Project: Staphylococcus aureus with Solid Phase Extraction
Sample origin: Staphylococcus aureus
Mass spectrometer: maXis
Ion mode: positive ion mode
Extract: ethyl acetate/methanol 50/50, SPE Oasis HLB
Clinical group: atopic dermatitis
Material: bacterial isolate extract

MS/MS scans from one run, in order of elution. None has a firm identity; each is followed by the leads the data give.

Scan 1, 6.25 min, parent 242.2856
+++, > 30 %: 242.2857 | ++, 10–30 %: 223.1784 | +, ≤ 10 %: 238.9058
Tentative composition C16H36N+. A better scan would help confirm this.

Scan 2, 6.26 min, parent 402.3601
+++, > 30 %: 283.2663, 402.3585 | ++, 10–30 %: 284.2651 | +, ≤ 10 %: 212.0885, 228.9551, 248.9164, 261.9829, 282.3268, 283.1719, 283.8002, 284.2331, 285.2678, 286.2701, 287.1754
Tentative composition C23H48NO4+. A better scan would help confirm this. Much of the strong signal is not assigned to this ion.

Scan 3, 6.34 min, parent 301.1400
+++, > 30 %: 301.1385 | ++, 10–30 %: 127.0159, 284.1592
Tentative composition C16H22NaO4+. A better scan would help confirm this.

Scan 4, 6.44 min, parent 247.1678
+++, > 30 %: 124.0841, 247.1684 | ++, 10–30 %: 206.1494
Tentative composition C12H19N6+. A better scan would help confirm this.

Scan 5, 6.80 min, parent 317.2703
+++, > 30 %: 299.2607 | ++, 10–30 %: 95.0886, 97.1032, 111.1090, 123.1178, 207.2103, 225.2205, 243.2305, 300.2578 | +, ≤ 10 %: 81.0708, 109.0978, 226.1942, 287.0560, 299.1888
The ion is C18H37O4+. A better scan would help confirm this.

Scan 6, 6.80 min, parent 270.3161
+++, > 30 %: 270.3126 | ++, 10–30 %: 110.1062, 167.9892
Tentative composition C18H40N+. A better scan would help confirm this.

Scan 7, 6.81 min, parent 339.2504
+++, > 30 %: 339.2503 [C18H36NaO4+ (precursor)] | +, ≤ 10 %: 109.0983, 200.9532, 223.0127, 321.2415 [C18H34NaO3+ (H2O lost)]
A weak lead: MG 15:0, C18H36O4, [M+Na]+. Another ion of the same compound would help confirm this. (p = 0.53)

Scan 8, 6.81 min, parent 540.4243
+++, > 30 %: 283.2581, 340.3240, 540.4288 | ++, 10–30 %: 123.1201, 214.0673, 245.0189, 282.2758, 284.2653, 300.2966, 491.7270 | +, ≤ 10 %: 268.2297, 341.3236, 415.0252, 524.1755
Tentative composition C31H58NO6+. A better scan would help confirm this.
